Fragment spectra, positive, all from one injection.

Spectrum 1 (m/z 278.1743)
STRONG, >10%: 278.1744 [precursor], 140.0339 [C6H6NO3+ (C10H18 lost)]. WEAK, <10%: 217.0857, 208.0965 [C11H14NO3+ (C5H10 lost)], 182.0810 [C9H12NO3+ (C7H12 lost)], 154.0495 [C7H8NO3+ (C9H16 lost)], 97.1010 [C7H13+ (C9H11NO3 lost)], 95.0853 [C7H11+ (C9H13NO3 lost)], 81.0697 [C6H9+ (C10H15NO3 lost)], 67.0542 [C5H7+].
Annotation?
C16H24NO3+; most likely C16H23NO3 as [M+H]+. No structure assigned. Retention 349 s.
Candidates for C16H23NO3 [M+H]+, with the chance of each: 33% Cordypyridone B, C=CC1(C)CC(C)CC(C)C1c1c(O)ccn(O)c1=O; 16% CC1CC(C)C2c3c(ccn(O)c3=O)OC(C)C2(C)C1; 12% C=CCC1CC(C)CC(C)C1c1c(O)ccn(O)c1=O; 10% Hypocrellutin A, CC1CC(C)C2c3c(ccn(O)c3=O)OC(C)(C1)C2C; 29% other

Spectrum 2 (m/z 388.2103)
STRONG, >10%: 388.2142 [precursor], 370.2003 [C22H28NO4+ (H2O lost)], 352.1893 [C22H26NO3+ (2 H2O lost)], 342.2050 [C21H28NO3+ (CH2O2 lost)], 319.1090, 247.1676, 235.1321 [C14H19O3+ (C8H11NO2 lost)], 214.1070 [C10H16NO4+ (C12H14O lost)], 136.0755 [C8H10NO+], 111.0802 [C7H11O+].
Best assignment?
C22H30NO5+; most likely C22H29NO5 as [M+H]+. No structure assigned. A better scan would help confirm this. Retention 351 s.

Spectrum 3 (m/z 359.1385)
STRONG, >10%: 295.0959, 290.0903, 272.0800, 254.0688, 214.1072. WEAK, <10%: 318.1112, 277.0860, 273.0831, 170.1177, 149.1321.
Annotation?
Low-mass fragments fit 170.1177 C9H16NO2+, 149.1321 C11H17+. No formula scored well. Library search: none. Retention 353 s.

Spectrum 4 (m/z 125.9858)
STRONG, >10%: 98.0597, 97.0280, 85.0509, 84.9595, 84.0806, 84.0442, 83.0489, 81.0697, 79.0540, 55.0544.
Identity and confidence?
No formula scored well. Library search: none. Retention 356 s.

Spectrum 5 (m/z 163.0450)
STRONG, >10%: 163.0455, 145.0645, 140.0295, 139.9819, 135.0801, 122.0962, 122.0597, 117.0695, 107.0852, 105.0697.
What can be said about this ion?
Low-mass fragments fit 117.0695 C9H9+. No formula scored well. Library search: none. Retention 356 s.

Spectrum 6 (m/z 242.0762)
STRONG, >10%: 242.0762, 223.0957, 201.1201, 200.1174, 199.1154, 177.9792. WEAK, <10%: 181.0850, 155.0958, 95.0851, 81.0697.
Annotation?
No formula scored well. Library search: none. Retention 357 s.

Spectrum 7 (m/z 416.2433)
STRONG, >10%: 398.2695, 312.1702 [C20H24O3+•], 200.0913 [C9H14NO4+], 168.1018 [C9H14NO2+], 161.1317 [C12H17+], 156.1015 [C8H14NO2+], 143.0807, 134.0961 [C9H12N+], 119.0852 [C9H11+], 58.0653 [C3H8N+].
What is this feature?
C24H34NO5+; most likely C24H33NO5 as [M+H]+. No structure assigned. A better scan would help confirm this. Retention 358 s.

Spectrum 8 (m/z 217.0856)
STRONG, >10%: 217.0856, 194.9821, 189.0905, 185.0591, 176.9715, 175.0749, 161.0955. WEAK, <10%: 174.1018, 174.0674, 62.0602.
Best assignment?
Composition C13H13O3+; not identified further. Another ion of the same compound would help confirm this. Retention 364 s.

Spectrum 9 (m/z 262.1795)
STRONG, >10%: 262.1796 [precursor], 216.0175, 124.0391 [C6H6NO2+ (C10H18 lost)]. WEAK, <10%: 221.0810, 198.0071, 192.1014 [C11H14NO2+ (C5H10 lost)], 166.0855 [C9H12NO2+ (C7H12 lost)], 138.0547 [C7H8NO2+ (C9H16 lost)], 90.9765, 81.0697 [C6H9+ (C10H15NO2 lost)].
Best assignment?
C16H24NO2+; most likely C16H23NO2 as [M+H]+. No structure assigned. A better scan would help confirm this. Retention 367 s.

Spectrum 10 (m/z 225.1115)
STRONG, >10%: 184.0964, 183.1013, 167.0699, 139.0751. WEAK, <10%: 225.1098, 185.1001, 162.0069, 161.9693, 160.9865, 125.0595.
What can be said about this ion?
C12H17O4+; most likely C12H16O4 as [M+H]+. No structure assigned. Some main peaks are unassigned, so the spectrum may be mixed. Retention 369 s.

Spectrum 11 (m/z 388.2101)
STRONG, >10%: 388.2159, 319.1089, 247.1667, 235.1323 [C14H19O3+ (C8H11NO2 lost)], 215.1101, 214.1067 [C10H16NO4+ (C12H14O lost)], 173.1320 [C13H17+], 170.1174 [C9H16NO2+], 136.0755 [C8H10NO+], 95.0854 [C7H11+].
Which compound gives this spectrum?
Tentative composition C22H30NO5+. A better scan would help confirm this. Retention 374 s.

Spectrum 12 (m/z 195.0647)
STRONG, >10%: 181.0855, 180.1015, 153.0906, 142.0495, 139.0750 [C8H11O2+ (C2O2 lost)], 139.0387 [C7H7O3+ (C3H4O lost)], 137.0594 [C8H9O2+ (C2H2O2 lost)], 125.0594 [C7H9O2+ (C3H2O2 lost)], 125.0230 [C6H5O3+ (C4H6O lost)], 109.0646 [C7H9O+ (C3H2O3 lost)].
Which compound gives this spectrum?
C10H11O4+; most likely C10H10O4 as [M+H]+. No structure assigned. Retention 375 s.

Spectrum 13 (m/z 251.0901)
STRONG, >10%: 251.0909 [precursor], 233.0803 [C13H13O4+ (H2O lost)], 191.0699 [C11H11O3+ (C2H4O2 lost)]. WEAK, <10%: 233.1144, 209.1161, 208.1093, 205.0852 [C12H13O3+ (CH2O2 lost)], 181.0859 [C10H13O3+ (C3H2O2 lost)], 179.0703 [C10H11O3+ (C3H4O2 lost)], 59.0493 [C3H7O+ (C10H8O4 lost)].
Which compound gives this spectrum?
[M+H]+ of C13H14O5, probably Citrinin, CC1=C2C(=COC(C)C2C)C(=O)C(C(=O)O)=C1O. Retention 380 s.
Candidates for C13H14O5 [M+H]+, with the chance of each: 81% Citrinin, CC1=C2C(=COC(C)C2C)C(=O)C(C(=O)O)=C1O; 19% other

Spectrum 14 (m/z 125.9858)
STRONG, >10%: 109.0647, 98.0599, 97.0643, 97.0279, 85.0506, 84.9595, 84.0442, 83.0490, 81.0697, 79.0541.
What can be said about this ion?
No formula scored well. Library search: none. Retention 385 s.

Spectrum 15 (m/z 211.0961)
STRONG, >10%: 170.0808, 156.0652, 140.0339, 128.0340, 85.0646 [C5H9O+ (C6H6O3 lost)], 57.0701 [C4H9+ (C7H6O4 lost)]. WEAK, <10%: 194.0805, 170.1171, 152.0702, 70.0650.
What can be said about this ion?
Tentative composition C11H15O4+. Retention 405 s.

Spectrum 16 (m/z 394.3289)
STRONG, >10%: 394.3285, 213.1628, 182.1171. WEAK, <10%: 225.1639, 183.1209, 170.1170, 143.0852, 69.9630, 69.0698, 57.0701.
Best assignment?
Low-mass fragments fit 170.1170 C9H16NO2+, 143.0852 C11H11+, 69.0698 C5H9+, 57.0701 C4H9+. No formula scored well. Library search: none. Retention 409 s.

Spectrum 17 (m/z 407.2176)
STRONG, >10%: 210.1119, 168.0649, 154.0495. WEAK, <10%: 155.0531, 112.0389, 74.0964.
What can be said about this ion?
Tentative composition C24H32NaO4+. Another ion of the same compound would help confirm this. Some main peaks are unassigned, so the spectrum may be mixed. Retention 411 s.

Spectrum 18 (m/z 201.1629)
STRONG, >10%: 201.1633 [precursor], 183.1014, 165.0907, 159.1162 [C12H15+ (C3H6 lost)], 157.0568, 148.0514, 145.1008 [C11H13+ (C4H8 lost)], 105.0696 [C8H9+ (C7H12 lost)], 93.0697 [C7H9+ (C8H12 lost)], 57.0701 [C4H9+ (C11H12 lost)].
Annotation?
Tentative composition C15H21+. Retention 423 s.

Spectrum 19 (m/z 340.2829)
STRONG, >10%: 340.2846 [precursor], 298.2737 [C18H36NO2+ (C2H2O lost)], 280.2633 [C18H34NO+ (C2H4O2 lost)], 145.1008 [C11H13+ (C9H25NO3 lost)], 97.1011 [C7H13+], 95.0854 [C7H11+], 83.0853 [C6H11+], 81.0698 [C6H9+], 69.0699 [C5H9+], 60.0446 [C2H6NO+].
What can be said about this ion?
Tentative composition C20H38NO3+. Retention 424 s.

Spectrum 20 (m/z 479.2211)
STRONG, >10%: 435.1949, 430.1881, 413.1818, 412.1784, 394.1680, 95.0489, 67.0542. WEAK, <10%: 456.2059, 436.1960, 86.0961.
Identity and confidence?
Low-mass fragments fit 95.0489 C6H7O+, 67.0542 C5H7+. No formula scored well. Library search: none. Retention 427 s.

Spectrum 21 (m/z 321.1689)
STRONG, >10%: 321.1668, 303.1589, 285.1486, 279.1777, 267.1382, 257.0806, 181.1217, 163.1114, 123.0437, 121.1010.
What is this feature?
Neutral losses: H2O to 303.1589, 2 H2O to 285.1486, 3 H2O to 267.1382. Low-mass fragments fit 163.1114 C11H15O+, 123.0437 C7H7O2+, 121.1010 C9H13+. No formula scored well. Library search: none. Retention 436 s.

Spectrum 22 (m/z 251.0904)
STRONG, >10%: 251.0909 [precursor], 233.0802 [C13H13O4+ (H2O lost)], 205.0854 [C12H13O3+ (CH2O2 lost)], 191.0699 [C11H11O3+ (C2H4O2 lost)]. WEAK, <10%: 210.0748, 209.1171, 181.0853 [C10H13O3+ (C3H2O2 lost)], 168.0656, 139.0385 [C7H7O3+ (C6H8O2 lost)], 59.0492 [C3H7O+ (C10H8O4 lost)].
What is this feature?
[M+H]+ of C13H14O5, probably Citrinin, CC1=C2C(=COC(C)C2C)C(=O)C(C(=O)O)=C1O. Retention 450 s.
Candidates for C13H14O5 [M+H]+, with the chance of each: 82% Citrinin, CC1=C2C(=COC(C)C2C)C(=O)C(C(=O)O)=C1O; 18% other

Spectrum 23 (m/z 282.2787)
STRONG, >10%: 282.2782 [precursor], 242.0756, 109.1010 [C8H13+ (C10H23NO lost)], 97.1010 [C7H13+ (C11H23NO lost)], 95.0853 [C7H11+ (C11H25NO lost)], 83.0854 [C6H11+ (C12H25NO lost)], 81.0697 [C6H9+], 69.0698 [C5H9+], 57.0701 [C4H9+]. WEAK, <10%: 111.1166 [C8H15+ (C10H21NO lost)].
Annotation?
Composition C18H36NO+; not identified further. Likely class: Fatty Acyls. Retention 451 s.

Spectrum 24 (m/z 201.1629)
STRONG, >10%: 201.1633 [precursor], 183.1016, 165.0906, 159.1164 [C12H15+ (C3H6 lost)], 157.0568, 145.1009 [C11H13+ (C4H8 lost)], 119.0853 [C9H11+ (C6H10 lost)], 105.0696 [C8H9+ (C7H12 lost)], 93.0697 [C7H9+ (C8H12 lost)], 79.0540 [C6H7+ (C9H14 lost)].
Which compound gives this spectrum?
Tentative composition C15H21+. Retention 455 s.

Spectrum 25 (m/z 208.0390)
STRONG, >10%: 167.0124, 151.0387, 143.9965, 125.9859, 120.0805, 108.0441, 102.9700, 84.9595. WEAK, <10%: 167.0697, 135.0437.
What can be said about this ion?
Likely calcium adduct ion: CaC7H10N3O2+. A better scan would help confirm this. Retention 466 s.

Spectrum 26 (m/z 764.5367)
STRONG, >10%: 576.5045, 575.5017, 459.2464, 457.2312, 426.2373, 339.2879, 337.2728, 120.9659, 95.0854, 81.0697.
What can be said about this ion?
Low-mass fragments fit 95.0854 C7H11+, 81.0697 C6H9+. No formula scored well. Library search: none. Retention 481 s.

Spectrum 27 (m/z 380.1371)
STRONG, >10%: 380.1384 [precursor], 323.1177 [C22H15N2O+ (C2H3NO lost)], 168.1016, 132.0806 [C9H10N+], 91.0540 [C7H7+], 83.0854, 69.0698. WEAK, <10%: 145.1012, 81.0697 [C6H9+], 57.0701.
What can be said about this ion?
[M+H]+ of C24H17N3O2; probably Benzomalvin B, CN1C(=O)c2ccccc2-n2c(nc3ccccc3c2=O)C1=Cc1ccccc1 or a near isomer. Retention 495 s.
Candidates for C24H17N3O2 [M+H]+, with the chance of each: 30% Benzomalvin B, CN1C(=O)c2ccccc2-n2c(nc3ccccc3c2=O)C1=Cc1ccccc1; 70% other

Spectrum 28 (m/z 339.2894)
STRONG, >10%: 339.2889 [precursor], 121.1009 [C9H13+], 97.1011 [C7H13+], 95.0853 [C7H11+], 83.0854 [C6H11+], 81.0697 [C6H9+], 69.0698 [C5H9+], 67.0543 [C5H7+], 57.0700 [C4H9+], 55.0545 [C4H7+].
Annotation?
Tentative composition C21H39O3+. A better scan would help confirm this. Retention 516 s.

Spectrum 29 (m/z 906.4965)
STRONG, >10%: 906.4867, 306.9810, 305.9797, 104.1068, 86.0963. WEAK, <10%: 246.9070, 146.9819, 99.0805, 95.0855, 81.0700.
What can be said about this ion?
Low-mass fragments fit 104.1068 C5H14NO+, 99.0805 C6H11O+, 95.0855 C7H11+, 86.0963 C5H12N+, 81.0700 C6H9+. Possible markers: 104.1068 (choline). No formula scored well. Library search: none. Retention 517 s.

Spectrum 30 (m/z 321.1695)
STRONG, >10%: 321.1681 [precursor], 303.1584 [C18H23O4+ (H2O lost)], 285.1472 [C18H21O3+ (2 H2O lost)], 279.1779, 267.1372 [C18H19O2+ (3 H2O lost)], 257.0804, 181.1220 [C11H17O2+ (C7H8O3 lost)], 179.1427 [C12H19O+ (C6H6O4 lost)], 163.1113 [C11H15O+ (C7H10O4 lost)], 123.0437 [C7H7O2+ (C11H18O3 lost)].
Which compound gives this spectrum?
C18H25O5+; most likely C18H24O5 as [M+H]+. No structure assigned. Retention 537 s.

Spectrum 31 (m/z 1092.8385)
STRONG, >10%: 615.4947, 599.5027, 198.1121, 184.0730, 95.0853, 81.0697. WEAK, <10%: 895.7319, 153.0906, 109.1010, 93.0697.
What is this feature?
Low-mass fragments fit 109.1010 C8H13+, 95.0853 C7H11+, 93.0697 C7H9+, 81.0697 C6H9+. No formula scored well. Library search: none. Retention 539 s.

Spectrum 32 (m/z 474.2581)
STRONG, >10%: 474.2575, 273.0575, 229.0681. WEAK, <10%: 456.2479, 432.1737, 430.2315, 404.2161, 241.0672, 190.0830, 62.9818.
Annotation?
Neutral losses: H2O to 456.2479. No formula scored well. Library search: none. Retention 544 s.

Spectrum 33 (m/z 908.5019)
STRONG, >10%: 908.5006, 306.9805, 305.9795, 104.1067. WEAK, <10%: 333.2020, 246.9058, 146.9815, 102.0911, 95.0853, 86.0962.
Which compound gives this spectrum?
Low-mass fragments fit 104.1067 C5H14NO+, 102.0911 C5H12NO+, 86.0962 C5H12N+. Possible markers: 104.1067 (choline). No formula scored well. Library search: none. Retention 550 s.

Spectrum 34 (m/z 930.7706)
STRONG, >10%: 353.2285, 135.1165 [C10H15+], 121.1008 [C9H13+], 109.1010 [C8H13+], 95.0853 [C7H11+], 93.0697 [C7H9+], 83.0854 [C6H11+], 81.0697 [C6H9+], 69.0698 [C5H9+], 67.0542 [C5H7+].
Which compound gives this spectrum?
C57H104NO8+; most likely C57H100O8 as [M+NH4]+. No structure assigned. Retention 555 s.

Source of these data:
Instrument: Q Exactive
Study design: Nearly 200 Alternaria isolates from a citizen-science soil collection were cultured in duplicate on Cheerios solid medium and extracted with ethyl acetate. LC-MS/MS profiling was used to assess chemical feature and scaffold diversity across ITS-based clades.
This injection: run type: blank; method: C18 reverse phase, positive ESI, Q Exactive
Project: Chemical and Genetic Fungal Diversity
